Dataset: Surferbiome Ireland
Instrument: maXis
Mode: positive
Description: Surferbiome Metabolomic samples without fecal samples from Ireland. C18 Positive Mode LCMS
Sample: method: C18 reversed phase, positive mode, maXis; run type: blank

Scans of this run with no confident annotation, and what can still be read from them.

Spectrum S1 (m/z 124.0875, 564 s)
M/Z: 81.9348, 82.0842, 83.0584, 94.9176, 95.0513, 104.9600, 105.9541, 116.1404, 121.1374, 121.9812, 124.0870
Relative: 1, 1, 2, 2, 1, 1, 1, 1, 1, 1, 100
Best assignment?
Best ion formula, uncertain: C6H10N3+. A better scan would help confirm this.

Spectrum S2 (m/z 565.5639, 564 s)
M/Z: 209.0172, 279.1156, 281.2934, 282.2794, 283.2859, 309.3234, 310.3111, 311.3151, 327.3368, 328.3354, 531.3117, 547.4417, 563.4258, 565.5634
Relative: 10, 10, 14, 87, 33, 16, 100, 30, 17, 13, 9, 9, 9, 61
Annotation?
[M+H]+ of C36H72N2O2; a weak lead is N-[2-(hexadecanoylamino)ethyl]octadecanamide, CCCCCCCCCCCCCCCCCC(=O)NCCNC(=O)CCCCCCCCCCCCCCC or something close to it. A better scan would help confirm this.
Peak formulas, by exact mass: m/z 281.2934 C18H37N2+; m/z 282.2794 C18H36NO+; m/z 310.3111 C20H40NO+; m/z 327.3368 C20H43N2O+; m/z 565.5634 C36H73N2O2+ (precursor)
Possible structures for C36H72N2O2 [M+H]+ (probability): N-[2-(hexadecanoylamino)ethyl]octadecanamide, CCCCCCCCCCCCCCCCCC(=O)NCCNC(=O)CCCCCCCCCCCCCCC, p=61%; none of these, p=39%

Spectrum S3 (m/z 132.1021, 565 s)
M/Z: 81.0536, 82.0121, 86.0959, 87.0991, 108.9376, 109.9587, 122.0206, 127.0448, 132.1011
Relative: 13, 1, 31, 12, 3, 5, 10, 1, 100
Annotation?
Likely formula C6H13NO2 ([M+H]+, ion C6H14NO2+).

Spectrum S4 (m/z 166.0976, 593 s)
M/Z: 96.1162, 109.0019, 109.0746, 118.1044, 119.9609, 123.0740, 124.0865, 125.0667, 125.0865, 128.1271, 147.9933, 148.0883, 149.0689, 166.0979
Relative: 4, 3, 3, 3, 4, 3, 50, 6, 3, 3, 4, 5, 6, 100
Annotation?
Likely formula C8H11N3O ([M+H]+, ion C8H12N3O+).
Peak formulas, by exact mass: m/z 124.0865 C6H10N3+ loss of C2H2O; m/z 166.0979 C8H12N3O+ (precursor)
Possible structures for C8H11N3O [M+H]+ (probability): CC(=O)Nc1nc(N)ccc1C (in silico), p=4%; 3-(4-amino-2-oxopyrrolidin-1-yl)but-2-enenitrile, CC(=CC#N)N1CC(N)CC1=O, p=3%; CC(=O)Nc1ccc(C)c(N)n1 (in silico), p=3%; CC(=O)Nc1cc(C)cc(N)n1 (in silico), p=3%; none of these, p=87%

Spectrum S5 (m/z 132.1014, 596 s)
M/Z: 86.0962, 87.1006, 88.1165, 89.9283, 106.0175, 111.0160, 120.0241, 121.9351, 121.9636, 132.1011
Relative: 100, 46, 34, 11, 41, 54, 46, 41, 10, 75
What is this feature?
The ion is C6H14NO2+. A better scan would help confirm this. Some main peaks are unassigned, so the spectrum may be mixed.

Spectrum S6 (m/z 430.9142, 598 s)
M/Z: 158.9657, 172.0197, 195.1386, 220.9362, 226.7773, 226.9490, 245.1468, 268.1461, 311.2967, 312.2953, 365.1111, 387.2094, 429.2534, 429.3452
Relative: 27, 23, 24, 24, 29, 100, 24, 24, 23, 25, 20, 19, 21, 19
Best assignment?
Reads as inorganic or metal-containing ion. A better scan would help confirm this.

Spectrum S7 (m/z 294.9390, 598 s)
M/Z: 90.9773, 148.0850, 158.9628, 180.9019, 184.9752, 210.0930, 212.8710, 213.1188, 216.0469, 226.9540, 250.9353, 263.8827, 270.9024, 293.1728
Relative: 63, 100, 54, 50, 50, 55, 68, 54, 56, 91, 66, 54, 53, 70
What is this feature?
Reads as inorganic or metal-containing ion. A better scan would help confirm this.
